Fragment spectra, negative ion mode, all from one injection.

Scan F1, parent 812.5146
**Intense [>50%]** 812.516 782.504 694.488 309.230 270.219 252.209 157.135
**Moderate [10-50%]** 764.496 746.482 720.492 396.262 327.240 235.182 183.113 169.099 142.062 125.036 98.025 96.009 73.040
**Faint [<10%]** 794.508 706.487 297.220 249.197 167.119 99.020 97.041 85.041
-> Tentative composition C39H70N7O11-. (p = 0.59).
Peak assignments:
  812.516 C39H70N7O11- (precursor)
  782.504 C38H68N7O10- (CH2O lost)
  746.482 C38H64N7O8- (CH6O3 lost)
  720.492 C38H66N5O8- (CH4N2O3 lost)
  694.488 C35H64N7O7-
  396.262 C19H34N5O4-
  327.240 C16H31N4O3-
  309.230 C16H29N4O2-
  270.219 C14H28N3O2-
  252.209 C14H26N3O-
  249.197 C15H25N2O-
  235.182 C14H23N2O-
  183.113 C9H15N2O2-
  169.099 C8H13N2O2-
  167.119 C9H15N2O-
  157.135 C8H17N2O-
  142.062 C5H8N3O2-
  125.036 C5H5N2O2-
  99.020 C3H3N2O2-
  98.025 C4H4NO2-
  97.041 C4H5N2O-
  96.009 C4H2NO2-
  85.041 C3H5N2O-
  73.040 C2H5N2O-

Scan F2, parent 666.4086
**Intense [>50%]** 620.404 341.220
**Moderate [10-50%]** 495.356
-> Ion formula C33H56N5O9-; adduct and structure open. Class: Peptidomimetics. (p = 0.97).
Peak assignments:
  620.404 C32H54N5O7- (CH2O2 lost)
  495.356 C26H47N4O5-
  341.220 C16H29N4O4-

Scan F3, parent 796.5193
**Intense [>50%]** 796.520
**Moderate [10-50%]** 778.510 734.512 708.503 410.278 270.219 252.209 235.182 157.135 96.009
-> Tentative composition C39H70N7O10-. (p = 0.63).
Peak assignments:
  796.520 C39H70N7O10- (precursor)
  778.510 C39H68N7O9- (H2O lost)
  708.503 C36H66N7O7- (C3H4O3 lost)
  410.278 C20H36N5O4-
  270.219 C14H28N3O2-
  252.209 C14H26N3O-
  235.182 C14H23N2O-
  157.135 C8H17N2O-
  96.009 C4H2NO2-

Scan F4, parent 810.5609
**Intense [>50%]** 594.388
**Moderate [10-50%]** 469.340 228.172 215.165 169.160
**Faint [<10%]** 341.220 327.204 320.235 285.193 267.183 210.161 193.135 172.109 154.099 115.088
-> Fragments with one fitting formula: 169.160 C11H21O-, 154.099 C7H12N3O-.

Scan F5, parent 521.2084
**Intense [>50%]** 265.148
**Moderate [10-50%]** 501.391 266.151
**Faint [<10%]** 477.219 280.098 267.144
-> Tentative composition C32H29N2O5-. A better scan would help confirm this. (p = 0.79).
Peak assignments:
  477.219 C31H29N2O3- (CO2 lost)
  280.098 C17H14NO3-
  265.148 C18H19NO-•

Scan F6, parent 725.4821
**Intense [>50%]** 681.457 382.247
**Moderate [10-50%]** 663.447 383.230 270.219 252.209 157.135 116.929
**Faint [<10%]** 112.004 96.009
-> Tentative composition C36H65N6O9-. (p = 0.55).
Peak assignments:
  681.457 C34H61N6O8- (C2H4O lost)
  663.447 C34H59N6O7- (C2H6O2 lost)
  383.230 C18H31N4O5-
  382.247 C18H32N5O4-
  270.219 C14H28N3O2-
  252.209 C14H26N3O-
  157.135 C8H17N2O-
  112.004 C4H2NO3-
  96.009 C4H2NO2-

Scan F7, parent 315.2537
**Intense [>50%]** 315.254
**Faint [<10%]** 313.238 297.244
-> [M-H]- of C18H36O4; a weak lead is 11,18-dihydroxyoctadecanoic acid, O=C(O)CCCCCCCCCC(O)CCCCCCCO or something close to it. Class: Fatty Acyls. (p = 0.51).
Peak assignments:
  315.254 C18H35O4- (precursor)
  297.244 C18H33O3- (H2O lost)
Candidates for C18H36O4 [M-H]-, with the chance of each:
  0.10 11,18-dihydroxyoctadecanoic acid, O=C(O)CCCCCCCCCC(O)CCCCCCCO
  0.10 9,18-dihydroxyoctadecanoic acid, O=C(O)CCCCCCCC(O)CCCCCCCCCO
  0.08 10,18-dihydroxyoctadecanoic acid, O=C(O)CCCCCCCCC(O)CCCCCCCCO
  0.06 9,10-Dihydroxystearic acid, CCCCCCCCC(O)C(O)CCCCCCCC(=O)O
  0.05 12,18-dihydroxyoctadecanoate, O=C(O)CCCCCCCCCCC(O)CCCCCCO
  0.61 not listed

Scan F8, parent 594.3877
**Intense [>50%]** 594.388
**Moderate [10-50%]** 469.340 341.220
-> C30H52N5O7-; most likely C30H53N5O7 as [M-H]-. No structure assigned. Class: Peptidomimetics. A better scan would help confirm this. (p = 0.93).
Peak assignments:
  594.388 C30H52N5O7- (precursor)
  469.340 C24H45N4O5-
  341.220 C16H29N4O4-
Candidates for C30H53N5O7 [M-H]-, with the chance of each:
  0.07 emericellamide D, CCCCCCC(C)C1CC(=O)NCC(=O)NC(C(C)C)C(=O)NC(CC(C)C)C(=O)NC(C)C(=O)NC(C)C(=O)O1
  0.06 CCCCCCCCC1CC(=O)NCC(=O)NC(C(C)C)C(=O)NC(CC(C)C)C(=O)NC(C)C(=O)NC(C)C(=O)O1 (in silico)
  0.05 emericellamide C, CCCCCCCC1OC(=O)C(C)NC(=O)C(C)NC(=O)C(CC(C)C)NC(=O)C(C(C)C)NC(=O)CNC(=O)C1C
  0.82 not listed

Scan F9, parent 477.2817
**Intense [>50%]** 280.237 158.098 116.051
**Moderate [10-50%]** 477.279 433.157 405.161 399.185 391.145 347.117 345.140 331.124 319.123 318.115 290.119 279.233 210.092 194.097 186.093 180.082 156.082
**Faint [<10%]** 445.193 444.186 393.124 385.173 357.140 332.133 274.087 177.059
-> Probably LPE 18:2, C23H44NO7P, as [M-H]-. What was isolated is the M+1 isotope of that ion. (p = 0.89).

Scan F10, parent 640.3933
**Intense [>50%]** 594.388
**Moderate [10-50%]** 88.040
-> Tentative composition C31H54N5O9-. (p = 0.86).
Peak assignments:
  594.388 C30H52N5O7- (CH2O2 lost)
  88.040 C3H6NO2-

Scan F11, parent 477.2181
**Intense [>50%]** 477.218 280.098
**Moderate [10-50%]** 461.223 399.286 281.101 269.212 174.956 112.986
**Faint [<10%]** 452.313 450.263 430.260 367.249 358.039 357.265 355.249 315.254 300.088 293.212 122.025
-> Tentative composition C31H29N2O3-. Possibly formed in the source.

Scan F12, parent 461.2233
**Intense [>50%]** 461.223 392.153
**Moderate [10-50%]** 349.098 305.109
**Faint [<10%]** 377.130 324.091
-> Ranked ion formulas (unconfirmed): C31H29N2O2- (100% of fragment height). Top candidate: [M-H]- of C31H30N2O2. If C31H29N2O2-: assigned ions: 377.130 C25H17N2O2-, 349.098 C23H13N2O2-, 305.109 C22H13N2-.

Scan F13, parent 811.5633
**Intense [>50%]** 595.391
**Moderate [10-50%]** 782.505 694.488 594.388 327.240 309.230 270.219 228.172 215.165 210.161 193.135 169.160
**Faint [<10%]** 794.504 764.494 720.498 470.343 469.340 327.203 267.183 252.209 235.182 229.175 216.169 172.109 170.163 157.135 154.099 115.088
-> Fragments with one fitting formula: 169.160 C11H21O-, 157.135 C8H17N2O-, 154.099 C7H12N3O-, 115.088 C5H11N2O-.

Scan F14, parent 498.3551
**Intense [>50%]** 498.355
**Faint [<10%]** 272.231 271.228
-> C26H48N3O6-; most likely C26H49N3O6 as [M-H]-. No structure assigned. A better scan would help confirm this. (p = 0.88).
Peak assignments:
  498.355 C26H48N3O6- (precursor)
  271.228 C16H31O3-

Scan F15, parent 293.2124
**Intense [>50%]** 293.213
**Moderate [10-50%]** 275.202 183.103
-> Tentatively the lipid FA 18:3;O (C18H30O3, [M-H]-). (p = 0.53).
Peak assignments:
  293.213 C18H29O3- (precursor)
  275.202 C18H27O2- (H2O lost)
  183.103 C10H15O3-

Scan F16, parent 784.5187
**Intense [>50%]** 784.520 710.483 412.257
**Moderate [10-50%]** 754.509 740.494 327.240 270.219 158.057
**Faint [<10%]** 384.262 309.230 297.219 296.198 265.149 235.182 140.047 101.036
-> Tentative composition C38H70N7O10-. (p = 0.73).
Peak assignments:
  784.520 C38H70N7O10- (precursor)
  754.509 C37H68N7O9- (CH2O lost)
  740.494 C36H66N7O9- (C2H4O lost)
  710.483 C35H64N7O8- (C3H6O2 lost)
  384.262 C18H34N5O4-
  327.240 C16H31N4O3-
  309.230 C16H29N4O2-
  297.219 C16H29N2O3-
  296.198 C15H26N3O3-
  270.219 C14H28N3O2-
  235.182 C14H23N2O-
  158.057 C5H8N3O3-
  140.047 C5H6N3O2-
  101.036 C3H5N2O2-

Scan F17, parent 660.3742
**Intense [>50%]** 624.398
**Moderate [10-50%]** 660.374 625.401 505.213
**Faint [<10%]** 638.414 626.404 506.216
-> C31H55ClN5O8-; most likely C31H55N5O8 as [M+Cl]-. No structure assigned. A better scan would help confirm this. (p = 0.92).
Peak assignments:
  660.374 C31H55ClN5O8- (precursor)
  624.398 C31H54N5O8- (HCl lost)

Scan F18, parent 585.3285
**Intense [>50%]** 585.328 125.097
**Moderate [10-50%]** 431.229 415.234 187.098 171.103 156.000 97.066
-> Tentative composition C30H49O11-.
Peak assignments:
  585.328 C30H49O11- (precursor)
  431.229 C21H35O9-
  415.234 C21H35O8-
  187.098 C9H15O4-
  171.103 C9H15O3-
  125.097 C8H13O-
  97.066 C6H9O-

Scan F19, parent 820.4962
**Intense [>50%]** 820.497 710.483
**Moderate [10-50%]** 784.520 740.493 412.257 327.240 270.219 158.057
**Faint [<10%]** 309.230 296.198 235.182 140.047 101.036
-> Tentative composition C38H71ClN7O10-. This ion alone may not settle the call. (p = 0.72).
Peak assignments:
  820.497 C38H71ClN7O10- (precursor)
  784.520 C38H70N7O10- (HCl lost)
  412.257 C19H34N5O5-
  327.240 C16H31N4O3-
  309.230 C16H29N4O2-
  270.219 C14H28N3O2-
  235.182 C14H23N2O-
  158.057 C5H8N3O3-
  140.047 C5H6N3O2-
  101.036 C3H5N2O2-
